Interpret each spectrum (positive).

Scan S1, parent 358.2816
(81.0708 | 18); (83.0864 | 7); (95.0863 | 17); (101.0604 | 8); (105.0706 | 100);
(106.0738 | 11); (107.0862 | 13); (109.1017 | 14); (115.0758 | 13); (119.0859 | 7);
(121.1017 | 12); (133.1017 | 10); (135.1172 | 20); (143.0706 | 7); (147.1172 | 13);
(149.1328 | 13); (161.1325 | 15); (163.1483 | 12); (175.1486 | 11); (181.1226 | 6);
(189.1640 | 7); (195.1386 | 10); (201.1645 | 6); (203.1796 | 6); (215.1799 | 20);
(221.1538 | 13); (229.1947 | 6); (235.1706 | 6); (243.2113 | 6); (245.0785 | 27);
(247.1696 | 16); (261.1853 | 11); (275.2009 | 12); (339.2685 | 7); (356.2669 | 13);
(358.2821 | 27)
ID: Fragments with one fitting formula: 135.1172 C10H15+, 105.0706 C8H9+, 81.0708 C6H9+. No formula scored well. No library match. Observed at 12.1 min.

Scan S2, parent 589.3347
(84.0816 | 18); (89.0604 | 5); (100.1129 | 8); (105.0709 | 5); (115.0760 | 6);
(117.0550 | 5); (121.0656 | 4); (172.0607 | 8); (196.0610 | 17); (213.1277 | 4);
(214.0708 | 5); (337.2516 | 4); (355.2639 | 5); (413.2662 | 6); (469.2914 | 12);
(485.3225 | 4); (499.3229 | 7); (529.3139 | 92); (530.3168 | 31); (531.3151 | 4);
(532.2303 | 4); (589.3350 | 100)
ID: Mass differences fit C2H4O2 to 529.3139. Fragments with one fitting formula: 115.0760 C6H11O2+, 100.1129 C6H14N+, 84.0816 C5H10N+. No formula scored well. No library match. Observed at 12.1 min.

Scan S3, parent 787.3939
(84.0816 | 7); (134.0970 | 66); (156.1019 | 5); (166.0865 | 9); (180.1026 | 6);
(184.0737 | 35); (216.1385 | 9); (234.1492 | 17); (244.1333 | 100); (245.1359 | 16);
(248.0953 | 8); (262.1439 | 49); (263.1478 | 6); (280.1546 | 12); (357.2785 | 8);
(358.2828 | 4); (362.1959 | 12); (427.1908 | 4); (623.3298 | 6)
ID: Fragments with one fitting formula: 134.0970 C9H12N+, 84.0816 C5H10N+. No formula scored well. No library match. Observed at 12.1 min.

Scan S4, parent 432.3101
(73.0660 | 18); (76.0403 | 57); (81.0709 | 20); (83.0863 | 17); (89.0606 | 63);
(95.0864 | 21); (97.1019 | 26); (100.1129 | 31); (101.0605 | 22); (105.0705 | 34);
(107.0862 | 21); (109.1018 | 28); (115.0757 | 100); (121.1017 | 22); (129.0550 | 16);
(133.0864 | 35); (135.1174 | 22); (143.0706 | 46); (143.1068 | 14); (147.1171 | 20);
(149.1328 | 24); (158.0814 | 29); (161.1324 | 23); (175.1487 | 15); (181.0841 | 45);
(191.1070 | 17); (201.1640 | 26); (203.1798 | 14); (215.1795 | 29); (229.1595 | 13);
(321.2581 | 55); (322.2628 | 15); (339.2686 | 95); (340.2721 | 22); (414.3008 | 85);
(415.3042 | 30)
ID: Mass differences fit H2O to 414.3008. Likely glycodeoxycholic acid, CC(CCC(=O)NCC(=O)O)C1CCC2C3CCC4CC(O)CCC4(C)C3CC(O)C12C or a close isomer (C26H43NO5, [M+H-H2O]+). Likely class: Steroids and steroid derivatives. Observed at 12.1 min.
Ranked candidates for C26H43NO5 [M+H-H2O]+: glycodeoxycholic acid, CC(CCC(=O)NCC(=O)O)C1CCC2C3CCC4CC(O)CCC4(C)C3CC(O)C12C: 16%; Glycoursodeoxycholic acid, CC(CCC(=O)NCC(=O)O)C1CCC2C3C(O)CC4CC(O)CCC4(C)C3CCC12C: 5%; none of these: 79%

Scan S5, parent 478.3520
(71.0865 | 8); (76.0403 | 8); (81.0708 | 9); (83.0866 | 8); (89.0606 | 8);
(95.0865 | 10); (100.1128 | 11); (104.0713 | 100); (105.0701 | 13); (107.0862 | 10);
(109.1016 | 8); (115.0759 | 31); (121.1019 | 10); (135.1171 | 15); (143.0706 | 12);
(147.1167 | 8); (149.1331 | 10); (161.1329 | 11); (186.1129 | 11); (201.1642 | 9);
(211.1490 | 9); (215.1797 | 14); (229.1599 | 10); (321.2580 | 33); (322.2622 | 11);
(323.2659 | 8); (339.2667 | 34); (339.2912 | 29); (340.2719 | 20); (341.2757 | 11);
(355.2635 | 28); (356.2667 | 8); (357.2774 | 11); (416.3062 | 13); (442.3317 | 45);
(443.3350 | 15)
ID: Mass differences fit 2 H2O to 442.3317. Ion C28H48NO5+, likely [M+H]+ of C28H47NO5; structure open. Likely class: Steroids and steroid derivatives. Observed at 12.1 min.

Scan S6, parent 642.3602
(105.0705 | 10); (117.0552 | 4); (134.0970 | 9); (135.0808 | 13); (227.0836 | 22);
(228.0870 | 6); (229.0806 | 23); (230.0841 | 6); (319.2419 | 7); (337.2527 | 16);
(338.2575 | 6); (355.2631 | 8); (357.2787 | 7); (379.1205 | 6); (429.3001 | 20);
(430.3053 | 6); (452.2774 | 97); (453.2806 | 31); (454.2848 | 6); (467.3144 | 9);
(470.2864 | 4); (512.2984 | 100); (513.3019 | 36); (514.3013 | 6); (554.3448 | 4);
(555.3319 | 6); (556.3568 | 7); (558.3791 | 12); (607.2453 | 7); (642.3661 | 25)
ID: Fragments: 512.2984 C28H43NNaO6+, 452.2774 C26H39NNaO4+, 135.0808 C9H11O+. Best ion formula, uncertain: C34H53NNaO9+. Observed at 11.9 min.

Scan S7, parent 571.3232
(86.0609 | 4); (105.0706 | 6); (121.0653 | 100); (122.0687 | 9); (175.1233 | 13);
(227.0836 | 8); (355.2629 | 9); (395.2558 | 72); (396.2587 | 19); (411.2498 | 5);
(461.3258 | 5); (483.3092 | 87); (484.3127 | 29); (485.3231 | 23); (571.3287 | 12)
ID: Mass differences fit C3H2O3 to 485.3231. Fragments with one fitting formula: 121.0653 C8H9O+, 105.0706 C8H9+. Tentative formulas, best first: C28H47N2O10+ 0.10. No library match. Observed at 12.0 min.

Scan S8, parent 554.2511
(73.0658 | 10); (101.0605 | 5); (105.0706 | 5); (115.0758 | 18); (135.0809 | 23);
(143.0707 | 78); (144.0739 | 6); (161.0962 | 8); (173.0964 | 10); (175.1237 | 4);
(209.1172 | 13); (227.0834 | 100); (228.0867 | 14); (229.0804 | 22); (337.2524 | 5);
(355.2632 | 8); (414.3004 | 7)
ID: Main product ions: 227.0834 C12H16ClO2+, 135.0809 C9H11O+, 115.0758 C6H11O2+. Best ion formula, uncertain: C28H41ClNO8+. Observed at 12.0 min.

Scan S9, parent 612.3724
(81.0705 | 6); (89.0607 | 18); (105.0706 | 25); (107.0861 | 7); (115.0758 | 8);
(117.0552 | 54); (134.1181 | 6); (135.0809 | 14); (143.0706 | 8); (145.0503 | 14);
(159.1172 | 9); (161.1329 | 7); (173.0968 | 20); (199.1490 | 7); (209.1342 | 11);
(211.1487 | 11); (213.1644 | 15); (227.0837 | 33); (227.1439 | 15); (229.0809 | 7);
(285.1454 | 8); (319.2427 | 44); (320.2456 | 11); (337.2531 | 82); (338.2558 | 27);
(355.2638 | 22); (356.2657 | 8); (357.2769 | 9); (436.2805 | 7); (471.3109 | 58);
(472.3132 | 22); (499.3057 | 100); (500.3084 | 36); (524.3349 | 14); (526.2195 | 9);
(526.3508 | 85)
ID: Fragments with one fitting formula: 117.0552 C5H9O3+, 105.0706 C8H9+, 89.0607 C4H9O2+. No formula scored well. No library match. Observed at 12.1 min.

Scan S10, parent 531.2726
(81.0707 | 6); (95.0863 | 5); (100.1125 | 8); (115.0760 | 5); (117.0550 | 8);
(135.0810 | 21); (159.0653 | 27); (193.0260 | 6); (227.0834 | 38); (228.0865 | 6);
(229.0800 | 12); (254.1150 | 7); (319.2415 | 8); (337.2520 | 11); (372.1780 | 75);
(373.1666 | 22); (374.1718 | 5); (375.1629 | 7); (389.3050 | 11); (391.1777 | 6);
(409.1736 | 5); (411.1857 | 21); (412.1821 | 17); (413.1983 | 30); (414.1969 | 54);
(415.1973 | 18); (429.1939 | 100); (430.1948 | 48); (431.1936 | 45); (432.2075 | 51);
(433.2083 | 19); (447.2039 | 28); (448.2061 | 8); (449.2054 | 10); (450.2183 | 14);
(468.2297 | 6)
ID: Fragments with one fitting formula: 117.0550 C5H9O3+, 100.1125 C6H14N+, 81.0707 C6H9+. Tentative formulas, best first: C25H43N2O8S+ 0.15. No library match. Observed at 12.0 min.

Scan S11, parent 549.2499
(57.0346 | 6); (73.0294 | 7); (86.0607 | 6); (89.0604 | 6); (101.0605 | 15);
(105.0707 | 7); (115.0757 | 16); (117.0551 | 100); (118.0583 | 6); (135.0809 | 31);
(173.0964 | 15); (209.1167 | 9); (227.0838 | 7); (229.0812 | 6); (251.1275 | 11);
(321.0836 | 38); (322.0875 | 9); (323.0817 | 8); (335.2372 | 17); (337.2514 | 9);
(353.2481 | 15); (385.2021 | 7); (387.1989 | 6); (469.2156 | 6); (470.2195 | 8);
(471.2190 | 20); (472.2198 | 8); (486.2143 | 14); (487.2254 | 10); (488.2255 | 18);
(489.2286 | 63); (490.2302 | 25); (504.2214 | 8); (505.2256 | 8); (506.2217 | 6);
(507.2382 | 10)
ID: Fragments with one fitting formula: 117.0551 C5H9O3+, 101.0605 C5H9O2+, 73.0294 C3H5O2+. No formula scored well. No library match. Observed at 12.1 min.

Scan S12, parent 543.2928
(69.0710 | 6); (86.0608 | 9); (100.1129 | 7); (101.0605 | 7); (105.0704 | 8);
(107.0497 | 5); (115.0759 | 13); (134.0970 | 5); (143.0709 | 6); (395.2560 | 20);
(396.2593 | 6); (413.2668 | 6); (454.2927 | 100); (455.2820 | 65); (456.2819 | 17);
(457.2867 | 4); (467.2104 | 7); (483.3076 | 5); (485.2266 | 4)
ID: Fragments with one fitting formula: 115.0759 C6H11O2+, 105.0704 C8H9+, 86.0608 C4H8NO+. No formula scored well. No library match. Observed at 12.2 min.

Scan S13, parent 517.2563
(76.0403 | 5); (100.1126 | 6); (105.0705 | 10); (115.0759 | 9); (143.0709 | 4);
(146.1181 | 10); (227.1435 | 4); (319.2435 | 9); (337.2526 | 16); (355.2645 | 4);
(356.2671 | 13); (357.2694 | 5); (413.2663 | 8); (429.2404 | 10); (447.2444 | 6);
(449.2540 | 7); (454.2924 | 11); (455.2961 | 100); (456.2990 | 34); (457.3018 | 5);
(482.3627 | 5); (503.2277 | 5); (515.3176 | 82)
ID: Fragments with one fitting formula: 115.0759 C6H11O2+, 105.0705 C8H9+, 100.1126 C6H14N+. No formula scored well. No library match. Observed at 12.0 min.

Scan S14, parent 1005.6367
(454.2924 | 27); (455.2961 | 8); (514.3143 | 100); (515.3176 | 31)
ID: Ion C56H90N2NaO12+, likely [2M+Na]+ of C28H45NO6; structure open. Another ion of the same compound would help confirm this. Observed at 12.1 min.

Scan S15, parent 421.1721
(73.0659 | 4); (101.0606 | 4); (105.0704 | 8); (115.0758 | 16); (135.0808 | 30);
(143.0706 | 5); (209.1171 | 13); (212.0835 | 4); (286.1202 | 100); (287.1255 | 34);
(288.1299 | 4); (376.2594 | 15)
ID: Fragments with one fitting formula: 105.0704 C8H9+. Tentative formulas, best first: C19H25N4O7+ 0.11. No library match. Observed at 12.0 min.

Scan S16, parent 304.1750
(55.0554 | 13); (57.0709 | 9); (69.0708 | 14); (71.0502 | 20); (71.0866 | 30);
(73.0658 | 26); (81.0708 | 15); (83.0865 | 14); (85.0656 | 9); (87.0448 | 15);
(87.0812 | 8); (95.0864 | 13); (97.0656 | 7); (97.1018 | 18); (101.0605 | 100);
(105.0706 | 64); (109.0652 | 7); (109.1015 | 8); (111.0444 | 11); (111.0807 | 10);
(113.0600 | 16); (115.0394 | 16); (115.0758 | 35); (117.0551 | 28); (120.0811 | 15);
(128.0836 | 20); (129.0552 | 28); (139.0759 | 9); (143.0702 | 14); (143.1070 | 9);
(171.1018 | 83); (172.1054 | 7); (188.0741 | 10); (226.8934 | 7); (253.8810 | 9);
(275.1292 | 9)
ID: Peaks explained: 171.1018 C9H15O3+, 115.0758 C6H11O2+, 105.0706 C8H9+, 101.0605 C5H9O2+. Ion C14H26NO6+, likely [M+NH4]+ of C14H22O6; structure open. Observed at 12.1 min.

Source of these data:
Sample origin: Fusarium fujikuroi
MS platform: Q Exactive
Material: culture extract
Medium: high-nitrogen ICI medium (60 mM NH4NO3)
Treatment: unconditioned medium control
Title: Fusarium
